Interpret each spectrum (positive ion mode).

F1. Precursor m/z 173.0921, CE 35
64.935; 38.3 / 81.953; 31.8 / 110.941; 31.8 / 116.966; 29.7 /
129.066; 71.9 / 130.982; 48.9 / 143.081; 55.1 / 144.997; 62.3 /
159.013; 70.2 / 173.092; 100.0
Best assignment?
Best ion formula, uncertain: C7H13N2O3+. This spectrum alone may not be enough to confirm it. Much of the strong signal is not assigned to this ion. The spectrum may be mixed. Retention 12.7 min.

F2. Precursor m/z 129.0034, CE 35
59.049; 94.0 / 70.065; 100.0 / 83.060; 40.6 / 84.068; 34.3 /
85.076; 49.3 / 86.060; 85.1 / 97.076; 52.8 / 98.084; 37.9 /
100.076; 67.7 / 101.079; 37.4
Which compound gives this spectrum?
Formula: undetermined. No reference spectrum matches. The spectrum may be mixed. Retention 12.7 min.

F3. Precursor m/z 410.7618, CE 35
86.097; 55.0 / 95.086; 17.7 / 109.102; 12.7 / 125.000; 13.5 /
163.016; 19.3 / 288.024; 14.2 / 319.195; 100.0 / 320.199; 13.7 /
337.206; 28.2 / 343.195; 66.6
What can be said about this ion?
Small ions: 109.102 C8H13+, 95.086 C7H11+, 86.097 C5H12N+. Formula: undetermined. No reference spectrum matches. Retention 12.7 min.

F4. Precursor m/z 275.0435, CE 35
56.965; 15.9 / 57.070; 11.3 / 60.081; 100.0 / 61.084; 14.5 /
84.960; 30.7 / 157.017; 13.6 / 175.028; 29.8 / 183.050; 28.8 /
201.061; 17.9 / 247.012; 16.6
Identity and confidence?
Neutral losses: C2H4 to 247.012. Small ions: 60.081 C3H10N+, 57.070 C4H9+. Formula: undetermined. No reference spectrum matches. Retention 12.7 min.

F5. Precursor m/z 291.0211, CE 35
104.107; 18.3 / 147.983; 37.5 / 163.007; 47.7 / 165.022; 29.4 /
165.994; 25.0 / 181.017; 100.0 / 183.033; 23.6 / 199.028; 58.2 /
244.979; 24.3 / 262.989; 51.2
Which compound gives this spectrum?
Likely metal adduct ion. (p = 0.73) The spectrum may be mixed. Retention 12.8 min.

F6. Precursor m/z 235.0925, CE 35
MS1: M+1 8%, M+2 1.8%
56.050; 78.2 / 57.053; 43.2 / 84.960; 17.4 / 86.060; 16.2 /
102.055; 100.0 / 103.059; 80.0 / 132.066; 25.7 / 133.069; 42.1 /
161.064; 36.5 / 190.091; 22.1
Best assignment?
Tentatively Ethylenediaminetriacetic acid, O=C(O)CNCCN(CC(=O)O)CC(=O)O (C8H14N2O6, [M+H]+). Retention 12.8 min.

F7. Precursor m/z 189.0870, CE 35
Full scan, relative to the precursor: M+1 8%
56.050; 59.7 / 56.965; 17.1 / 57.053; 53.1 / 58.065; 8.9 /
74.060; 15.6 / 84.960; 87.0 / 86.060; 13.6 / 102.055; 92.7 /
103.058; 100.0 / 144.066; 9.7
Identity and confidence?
Best ion formula, uncertain: C7H13N2O4+. Much of the strong signal is not assigned to this ion. Retention 12.7 min.

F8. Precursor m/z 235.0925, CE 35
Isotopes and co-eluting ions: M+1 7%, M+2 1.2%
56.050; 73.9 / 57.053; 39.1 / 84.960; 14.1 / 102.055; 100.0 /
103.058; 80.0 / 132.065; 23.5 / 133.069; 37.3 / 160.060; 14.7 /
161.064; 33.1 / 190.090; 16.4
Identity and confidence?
Tentatively Ethylenediaminetriacetic acid, O=C(O)CNCCN(CC(=O)O)CC(=O)O (C8H14N2O6, [M+H]+). Much of the strong signal is not assigned to this ion. Retention 12.7 min.

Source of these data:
Instrument: Thermo Orbitrap ID-X tribrid
Study design: Plasma metabolomics of adult COVID-19 patients to find metabolite changes linked to disease severity (non-severe outpatients versus severe hospitalized patients).
This injection: run type: pooled QC; material: Blood (plasma); chromatography: Reversed phase; Thermo Accucore C18 (100 2.1mm, 2.6um)
Study: Metabolomics of COVID patients
Accession: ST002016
